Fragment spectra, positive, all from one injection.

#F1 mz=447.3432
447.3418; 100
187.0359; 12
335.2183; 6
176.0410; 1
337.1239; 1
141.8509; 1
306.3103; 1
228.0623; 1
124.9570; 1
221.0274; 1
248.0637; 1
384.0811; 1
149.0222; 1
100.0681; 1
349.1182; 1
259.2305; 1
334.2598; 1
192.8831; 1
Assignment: Ion C26H48NaO4+, likely [M+Na]+ of C26H48O4; structure open. It comes off at 683 s.

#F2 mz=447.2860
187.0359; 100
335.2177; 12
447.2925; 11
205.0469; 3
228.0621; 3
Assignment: Tentative composition C28H40NaO3+. (p = 0.52). It comes off at 686 s.
Possible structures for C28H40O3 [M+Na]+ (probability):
CC(C)=CCCC(C)=CCCC(C)=CCCC1(C)CC(=O)c2cc(O)c(C)c(C)c2O1: 0.15
not listed: 0.85
Annotated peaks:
m/z 187.0359 C9H8NaO3+

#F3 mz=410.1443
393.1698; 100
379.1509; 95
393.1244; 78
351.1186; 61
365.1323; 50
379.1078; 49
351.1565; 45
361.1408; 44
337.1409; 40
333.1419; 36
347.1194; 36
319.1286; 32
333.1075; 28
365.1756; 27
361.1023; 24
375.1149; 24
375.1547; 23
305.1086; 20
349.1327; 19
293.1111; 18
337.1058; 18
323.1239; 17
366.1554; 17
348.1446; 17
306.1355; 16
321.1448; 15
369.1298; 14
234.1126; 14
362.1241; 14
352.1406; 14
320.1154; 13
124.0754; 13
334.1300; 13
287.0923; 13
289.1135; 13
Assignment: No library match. No formula scored well. Mass differences fit C6H8O6 to 234.1126. Fragments with one fitting formula: 124.0754 C7H10NO+. It comes off at 202 s.

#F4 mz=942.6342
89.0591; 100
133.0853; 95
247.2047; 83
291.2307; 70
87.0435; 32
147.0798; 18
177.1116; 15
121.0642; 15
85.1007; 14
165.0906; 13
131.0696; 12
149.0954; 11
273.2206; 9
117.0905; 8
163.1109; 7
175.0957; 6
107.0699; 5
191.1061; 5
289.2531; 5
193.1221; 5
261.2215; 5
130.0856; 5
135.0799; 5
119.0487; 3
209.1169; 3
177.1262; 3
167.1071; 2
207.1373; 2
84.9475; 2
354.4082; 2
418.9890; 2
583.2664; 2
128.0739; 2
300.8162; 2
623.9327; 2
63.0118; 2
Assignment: [M+NH4]+ of C47H88O17; a weak lead is CCCCCCCCCc1ccc(OCCOCCOCCOCCOCCOCCOCCOCCOCCOCCOCCOCCOCCOCCOCCOCCO)cc1 or something close to it. (p = 0.50). It comes off at 586 s.
Possible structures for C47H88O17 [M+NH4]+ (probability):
CCCCCCCCCc1ccc(OCCOCCOCCOCCOCCOCCOCCOCCOCCOCCOCCOCCOCCOCCOCCOCCO)cc1: 0.19
CCCCCC(C)(CC)c1ccc(OCCOCCOCCOCCOCCOCCOCCOCCOCCOCCOCCOCCOCCOCCOCCOCCO)cc1: 0.05
CCCCCCC(C)(C)c1ccc(OCCOCCOCCOCCOCCOCCOCCOCCOCCOCCOCCOCCOCCOCCOCCOCCO)cc1: 0.04
CCCC(C)(CC(C)C)c1ccc(OCCOCCOCCOCCOCCOCCOCCOCCOCCOCCOCCOCCOCCOCCOCCOCCO)cc1: 0.03
not listed: 0.69
Annotated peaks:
m/z 291.2307 C19H31O2+
m/z 273.2206 C19H29O+
m/z 247.2047 C17H27O+
m/z 193.1221 C12H17O2+
m/z 191.1061 C12H15O2+
m/z 177.1116 C8H17O4+
m/z 175.0957 C8H15O4+
m/z 165.0906 C10H13O2+
m/z 163.1109 C11H15O+
m/z 149.0954 C10H13O+
m/z 147.0798 C10H11O+
m/z 135.0799 C9H11O+
m/z 133.0853 C6H13O3+
m/z 131.0696 C6H11O3+
m/z 121.0642 C8H9O+
m/z 117.0905 C6H13O2+
m/z 107.0699 C4H11O3+
m/z 89.0591 C4H9O2+
m/z 87.0435 C4H7O2+
m/z 85.1007 C6H13+

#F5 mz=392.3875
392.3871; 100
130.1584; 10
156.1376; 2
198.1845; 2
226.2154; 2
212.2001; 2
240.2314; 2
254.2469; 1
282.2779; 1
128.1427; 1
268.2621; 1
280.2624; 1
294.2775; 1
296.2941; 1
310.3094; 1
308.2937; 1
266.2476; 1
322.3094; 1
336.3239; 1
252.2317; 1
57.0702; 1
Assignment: [M+H]+ of C26H49NO; a weak lead is N-octyloctadeca-9,12-dienamide, CCCCCC=CCC=CCCCCCCCC(=O)NCCCCCCCC or something close to it. Likely class: Fatty Acyls. (p = 0.51). It comes off at 746 s.
Possible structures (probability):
N-octyloctadeca-9,12-dienamide, CCCCCC=CCC=CCCCCCCCC(=O)NCCCCCCCC as [M+H]+: 0.32
N,N-dibutyloctadeca-9,12-dienamide, CCCCCC=CCC=CCCCCCCCC(=O)N(CCCC)CCCC as [M+H]+: 0.20
N,N-dibutyl-12-hydroxyoctadec-9-enamide, CCCCCCC(O)CC=CCCCCCCCC(=O)N(CCCC)CCCC as [M+H-H2O]+: 0.07
not listed: 0.41
Annotated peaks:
m/z 392.3871 precursor
m/z 336.3239 C22H42NO+ (loss of C4H8)
m/z 322.3094 C21H40NO+ (loss of C5H10)
m/z 310.3094 C20H40NO+ (loss of C6H10)
m/z 308.2937 C20H38NO+ (loss of C6H12)
m/z 296.2941 C19H38NO+ (loss of C7H12)
m/z 294.2775 C19H36NO+ (loss of C7H14)
m/z 282.2779 C18H36NO+
m/z 280.2624 C18H34NO+
m/z 268.2621 C17H34NO+
m/z 266.2476 C17H32NO+
m/z 254.2469 C16H32NO+
m/z 252.2317 C16H30NO+
m/z 240.2314 C15H30NO+
m/z 226.2154 C14H28NO+
m/z 212.2001 C13H26NO+
m/z 198.1845 C12H24NO+
m/z 156.1376 C9H18NO+
m/z 130.1584 C8H20N+
m/z 128.1427 C8H18N+
m/z 57.0702 C4H9+

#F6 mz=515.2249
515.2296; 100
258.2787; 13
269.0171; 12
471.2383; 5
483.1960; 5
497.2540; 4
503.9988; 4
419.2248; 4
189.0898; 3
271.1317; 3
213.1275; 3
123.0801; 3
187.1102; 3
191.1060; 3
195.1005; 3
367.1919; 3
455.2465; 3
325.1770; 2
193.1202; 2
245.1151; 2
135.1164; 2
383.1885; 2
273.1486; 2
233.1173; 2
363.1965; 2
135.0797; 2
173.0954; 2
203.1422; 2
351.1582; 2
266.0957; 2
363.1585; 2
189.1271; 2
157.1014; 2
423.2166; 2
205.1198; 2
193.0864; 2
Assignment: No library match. No formula scored well. Fragments with one fitting formula: 135.1164 C10H15+, 135.0797 C9H11O+, 123.0801 C8H11O+. It comes off at 524 s.

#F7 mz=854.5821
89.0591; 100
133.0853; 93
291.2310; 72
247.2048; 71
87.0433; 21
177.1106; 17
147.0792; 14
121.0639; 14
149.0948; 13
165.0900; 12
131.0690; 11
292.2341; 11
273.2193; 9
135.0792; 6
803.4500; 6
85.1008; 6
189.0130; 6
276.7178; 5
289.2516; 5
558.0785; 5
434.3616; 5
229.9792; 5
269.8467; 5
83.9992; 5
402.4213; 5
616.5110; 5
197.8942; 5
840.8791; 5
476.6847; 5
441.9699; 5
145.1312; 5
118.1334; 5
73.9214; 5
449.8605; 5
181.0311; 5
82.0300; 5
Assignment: [M+NH4]+ of C43H80O15; a weak lead is CCCCCCCCCc1ccc(OCCOCCOCCOCCOCCOCCOCCOCCOCCOCCOCCOCCOCCOCCO)cc1 or something close to it. (p = 0.50). It comes off at 588 s.
Possible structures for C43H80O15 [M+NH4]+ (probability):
CCCCCCCCCc1ccc(OCCOCCOCCOCCOCCOCCOCCOCCOCCOCCOCCOCCOCCOCCO)cc1: 0.41
CCCCCCC(C)(C)c1ccc(OCCOCCOCCOCCOCCOCCOCCOCCOCCOCCOCCOCCOCCOCCO)cc1: 0.19
not listed: 0.40
Annotated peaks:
m/z 616.5110 C35H70NO7+
m/z 434.3616 C27H48NO3+
m/z 291.2310 C19H31O2+
m/z 289.2516 C20H33O+
m/z 273.2193 C19H29O+
m/z 247.2048 C17H27O+
m/z 177.1106 C8H17O4+
m/z 165.0900 C10H13O2+
m/z 149.0948 C10H13O+
m/z 147.0792 C10H11O+
m/z 135.0792 C9H11O+
m/z 133.0853 C6H13O3+
m/z 131.0690 C6H11O3+
m/z 121.0639 C8H9O+
m/z 89.0591 C4H9O2+
m/z 87.0433 C4H7O2+
m/z 85.1008 C6H13+

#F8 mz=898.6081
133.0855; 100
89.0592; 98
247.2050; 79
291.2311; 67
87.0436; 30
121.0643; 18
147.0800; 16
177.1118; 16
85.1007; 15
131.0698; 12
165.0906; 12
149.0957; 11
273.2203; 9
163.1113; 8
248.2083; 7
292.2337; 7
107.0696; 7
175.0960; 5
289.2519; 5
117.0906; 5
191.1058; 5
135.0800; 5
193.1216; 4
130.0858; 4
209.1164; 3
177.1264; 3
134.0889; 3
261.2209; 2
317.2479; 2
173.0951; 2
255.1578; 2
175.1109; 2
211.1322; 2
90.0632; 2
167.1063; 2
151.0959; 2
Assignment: [M+NH4]+ of C45H84O16; a weak lead is CCCCCCCCCc1ccc(OCCOCCOCCOCCOCCOCCOCCOCCOCCOCCOCCOCCOCCOCCOCCO)cc1 or something close to it. (p = 0.52). It comes off at 587 s.
Possible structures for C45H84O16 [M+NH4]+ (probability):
CCCCCCCCCc1ccc(OCCOCCOCCOCCOCCOCCOCCOCCOCCOCCOCCOCCOCCOCCOCCO)cc1: 0.39
CCC(C)CCC(CC)c1ccc(OCCOCCOCCOCCOCCOCCOCCOCCOCCOCCOCCOCCOCCOCCOCCO)cc1: 0.04
not listed: 0.57
Annotated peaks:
m/z 291.2311 C19H31O2+
m/z 289.2519 C20H33O+
m/z 273.2203 C19H29O+
m/z 247.2050 C17H27O+
m/z 193.1216 C12H17O2+
m/z 191.1058 C12H15O2+
m/z 177.1118 C8H17O4+
m/z 175.0960 C8H15O4+
m/z 165.0906 C10H13O2+
m/z 163.1113 C11H15O+
m/z 149.0957 C10H13O+
m/z 147.0800 C10H11O+
m/z 135.0800 C9H11O+
m/z 133.0855 C6H13O3+
m/z 131.0698 C6H11O3+
m/z 121.0643 C8H9O+
m/z 117.0906 C6H13O2+
m/z 107.0696 C4H11O3+
m/z 89.0592 C4H9O2+
m/z 87.0436 C4H7O2+
m/z 85.1007 C6H13+

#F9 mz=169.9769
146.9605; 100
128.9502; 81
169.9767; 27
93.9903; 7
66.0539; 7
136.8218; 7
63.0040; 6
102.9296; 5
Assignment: Reads as inorganic or metal-containing ion. (p = 0.65). It comes off at 900 s.

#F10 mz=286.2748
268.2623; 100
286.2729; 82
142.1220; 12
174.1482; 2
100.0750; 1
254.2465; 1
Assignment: Tentative composition C17H36NO2+. A better scan would help confirm this. (p = 0.82). It comes off at 490 s.
Annotated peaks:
m/z 286.2729 precursor
m/z 268.2623 C17H34NO+ (loss of H2O)
m/z 142.1220 C8H16NO+

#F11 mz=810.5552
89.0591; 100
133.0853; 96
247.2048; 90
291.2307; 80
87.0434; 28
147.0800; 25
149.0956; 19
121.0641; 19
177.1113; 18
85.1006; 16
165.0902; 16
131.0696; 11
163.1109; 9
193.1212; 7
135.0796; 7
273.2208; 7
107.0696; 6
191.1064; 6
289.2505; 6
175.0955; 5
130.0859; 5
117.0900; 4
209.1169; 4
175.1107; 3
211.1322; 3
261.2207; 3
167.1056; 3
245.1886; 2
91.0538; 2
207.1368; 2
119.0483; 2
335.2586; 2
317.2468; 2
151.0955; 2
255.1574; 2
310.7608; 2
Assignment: [M+NH4]+ of C41H76O14; a weak lead is CCCCCCCCCc1ccc(OCCOCCOCCOCCOCCOCCOCCOCCOCCOCCOCCOCCOCCO)cc1 or something close to it. Likely class: Phenol ethers. (p = 0.52). It comes off at 591 s.
Possible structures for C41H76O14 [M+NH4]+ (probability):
CCCCCCCCCc1ccc(OCCOCCOCCOCCOCCOCCOCCOCCOCCOCCOCCOCCOCCO)cc1: 0.38
CCC(C)CCC(CC)c1ccc(OCCOCCOCCOCCOCCOCCOCCOCCOCCOCCOCCOCCOCCO)cc1: 0.06
CCCCCCC(C)(C)c1ccc(OCCOCCOCCOCCOCCOCCOCCOCCOCCOCCOCCOCCOCCO)cc1: 0.05
CCCCCC(C)(CC)c1ccc(OCCOCCOCCOCCOCCOCCOCCOCCOCCOCCOCCOCCOCCO)cc1: 0.04
not listed: 0.47
Annotated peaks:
m/z 291.2307 C19H31O2+
m/z 289.2505 C20H33O+
m/z 273.2208 C19H29O+
m/z 247.2048 C17H27O+
m/z 193.1212 C12H17O2+
m/z 191.1064 C12H15O2+
m/z 177.1113 C8H17O4+
m/z 175.0955 C8H15O4+
m/z 165.0902 C10H13O2+
m/z 163.1109 C11H15O+
m/z 149.0956 C10H13O+
m/z 147.0800 C10H11O+
m/z 135.0796 C9H11O+
m/z 133.0853 C6H13O3+
m/z 131.0696 C6H11O3+
m/z 121.0641 C8H9O+
m/z 117.0900 C6H13O2+
m/z 107.0696 C4H11O3+
m/z 89.0591 C4H9O2+
m/z 87.0434 C4H7O2+
m/z 85.1006 C6H13+

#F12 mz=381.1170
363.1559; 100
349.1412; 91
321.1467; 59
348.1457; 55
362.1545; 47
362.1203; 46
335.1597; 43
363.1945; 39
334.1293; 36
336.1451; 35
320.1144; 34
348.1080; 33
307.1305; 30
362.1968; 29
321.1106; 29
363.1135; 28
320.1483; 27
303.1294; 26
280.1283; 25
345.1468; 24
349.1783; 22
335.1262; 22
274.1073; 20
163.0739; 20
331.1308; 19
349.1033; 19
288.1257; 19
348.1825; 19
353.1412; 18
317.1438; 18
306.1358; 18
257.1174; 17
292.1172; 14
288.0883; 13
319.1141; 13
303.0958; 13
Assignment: Reads as metal adduct ion. (p = 0.52). It comes off at 227 s.

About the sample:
Source given for the study: environmental samples
MS platform: Q Exactive
Setting: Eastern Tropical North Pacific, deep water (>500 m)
Material: deep seawater dissolved organic matter
Data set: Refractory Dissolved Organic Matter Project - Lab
